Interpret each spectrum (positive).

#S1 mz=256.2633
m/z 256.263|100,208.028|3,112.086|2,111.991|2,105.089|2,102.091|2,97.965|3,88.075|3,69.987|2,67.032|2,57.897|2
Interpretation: Ion C16H34NO+, likely [M+H]+ of C16H33NO; structure open. Eluted at 21.9 min.

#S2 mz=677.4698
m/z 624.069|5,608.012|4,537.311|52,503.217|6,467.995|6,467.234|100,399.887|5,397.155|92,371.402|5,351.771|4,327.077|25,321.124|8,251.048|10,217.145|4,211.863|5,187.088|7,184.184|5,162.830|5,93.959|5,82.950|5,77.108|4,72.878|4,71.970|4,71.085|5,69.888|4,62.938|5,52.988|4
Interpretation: Ion formula probably C43H66O4P+. (p = 0.67). Eluted at 22.1 min.
Annotated peaks: m/z 71.085 C5H11+; m/z 321.124 C17H22O4P+; m/z 327.077 C18H16O4P+; m/z 397.155 C23H26O4P+; m/z 467.234 C28H36O4P+; m/z 537.311 C33H46O4P+ (loss of C10H20)
Chance of each structure for C43H65O4P [M+H]+: CCC(C)(C)c1ccc(OP(=O)(Oc2ccc(C(C)(C)CC)cc2C(C)(C)CC)Oc2ccc(C(C)(C)CC)cc2C(C)(C)CC)cc1 (in silico): 0.17; something else: 0.83

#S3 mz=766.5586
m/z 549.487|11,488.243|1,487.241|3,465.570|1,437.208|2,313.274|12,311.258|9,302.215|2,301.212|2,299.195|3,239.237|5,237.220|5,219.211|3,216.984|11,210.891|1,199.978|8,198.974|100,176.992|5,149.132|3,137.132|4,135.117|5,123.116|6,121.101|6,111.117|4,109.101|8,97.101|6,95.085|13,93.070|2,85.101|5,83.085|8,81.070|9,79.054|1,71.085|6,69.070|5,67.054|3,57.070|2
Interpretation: Small ions: 135.117 C10H15+, 123.116 C9H15+, 121.101 C9H13+, 109.101 C8H13+, 97.101 C7H13+, 95.085 C7H11+, 85.101 C6H13+, 83.085 C6H11+, 81.070 C6H9+, 71.085 C5H11+. No confident formula. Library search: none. Eluted at 24.7 min.

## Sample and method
Source given for the study: environmental samples
Acquired on: Q Exactive
Preparation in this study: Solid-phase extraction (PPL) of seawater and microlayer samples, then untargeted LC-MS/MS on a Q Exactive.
Sample metadata: material: filter; extract: solid-phase extraction (PPL); setting: seaspray mesocosm
Project: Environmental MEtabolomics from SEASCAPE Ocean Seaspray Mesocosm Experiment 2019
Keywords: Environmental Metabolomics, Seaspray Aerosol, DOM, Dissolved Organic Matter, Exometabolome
